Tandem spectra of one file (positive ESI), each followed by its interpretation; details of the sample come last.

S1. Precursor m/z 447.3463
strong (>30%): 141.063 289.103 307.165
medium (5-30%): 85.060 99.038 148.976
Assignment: Ion formula probably C28H47O4+. Much of the strong signal is not assigned to this ion. Observed at 77.5 min.

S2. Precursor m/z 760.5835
strong (>30%): 183.965 [C2H3NO7P+]
medium (5-30%): 742.875
Assignment: Probably PC 34:1, C42H82NO8P, as [M+H]+. Estimated probability 0.77. Observed at 75.9 min.

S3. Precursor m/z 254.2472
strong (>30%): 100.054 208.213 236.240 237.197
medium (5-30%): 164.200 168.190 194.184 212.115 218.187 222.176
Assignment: Ion formula probably C16H32NO+. Much of the strong signal is not assigned to this ion. Observed at 74.3 min.

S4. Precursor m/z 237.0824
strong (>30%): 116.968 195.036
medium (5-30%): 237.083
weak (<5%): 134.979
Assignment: Reads as calcium adduct ion (CaC8H21O3S+). Estimated probability 0.93. Observed at 73.7 min.

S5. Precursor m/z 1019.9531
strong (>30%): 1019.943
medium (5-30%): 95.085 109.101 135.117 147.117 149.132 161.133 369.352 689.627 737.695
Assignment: Small ions: 161.133 C12H17+, 149.132 C11H17+, 147.117 C11H15+, 135.117 C10H15+, 109.101 C8H13+, 95.085 C7H11+. Observed at 73.5 min.

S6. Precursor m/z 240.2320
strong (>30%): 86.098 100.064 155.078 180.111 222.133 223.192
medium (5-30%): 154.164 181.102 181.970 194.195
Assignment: Ion formula probably C15H30NO+. Much of the strong signal is not assigned to this ion. Observed at 73.8 min.

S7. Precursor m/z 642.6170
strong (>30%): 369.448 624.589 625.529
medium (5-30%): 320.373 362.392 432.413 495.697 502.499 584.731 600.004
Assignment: Ion formula probably C43H80NO2+. Observed at 73.6 min.

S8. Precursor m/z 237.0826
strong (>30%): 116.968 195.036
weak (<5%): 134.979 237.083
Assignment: Reads as calcium adduct ion (CaC8H21O3S+). Estimated probability 0.93. Observed at 77.0 min.

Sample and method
Species: Homo sapiens
MS platform: LTQ Orbitrap Velos
Preparation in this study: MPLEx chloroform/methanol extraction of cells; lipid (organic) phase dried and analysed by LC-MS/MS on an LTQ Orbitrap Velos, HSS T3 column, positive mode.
Sample: treatment: mock infection (no virus); method: lipidomics LC-MS/MS, positive mode, HSS T3, LTQ Orbitrap Velos; time: 0 h; material: primary lung fibroblasts
Data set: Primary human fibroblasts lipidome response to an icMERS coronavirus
